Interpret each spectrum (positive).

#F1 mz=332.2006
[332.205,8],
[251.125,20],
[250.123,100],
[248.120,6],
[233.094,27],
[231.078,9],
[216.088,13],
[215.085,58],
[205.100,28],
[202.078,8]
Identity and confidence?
Tentative formulas, best first: C23H26NO+ (score 0.90, explains 49%). Top candidate: [M+H]+ of C23H25NO. Under C23H26NO+: assigned ions: 250.123 C17H16NO+, 215.085 C17H11+, 205.100 C16H13+. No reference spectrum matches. Elutes at 411 s.

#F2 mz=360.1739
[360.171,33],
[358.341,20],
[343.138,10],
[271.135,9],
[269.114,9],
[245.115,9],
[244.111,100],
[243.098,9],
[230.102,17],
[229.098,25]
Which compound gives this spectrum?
Tentative formulas, best first: C19H26N3O2S+ (score 0.28, explains 53%). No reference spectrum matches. Elutes at 422 s.

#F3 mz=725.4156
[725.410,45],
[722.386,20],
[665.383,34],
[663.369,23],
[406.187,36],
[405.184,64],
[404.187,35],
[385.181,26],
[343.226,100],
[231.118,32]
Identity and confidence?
Tentative formulas, best first: C44H57N2O7+ (score 0.09, explains 88%). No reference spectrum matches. Elutes at 426 s.

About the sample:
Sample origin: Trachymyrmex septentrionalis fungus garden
Instrument: maXis
Sample: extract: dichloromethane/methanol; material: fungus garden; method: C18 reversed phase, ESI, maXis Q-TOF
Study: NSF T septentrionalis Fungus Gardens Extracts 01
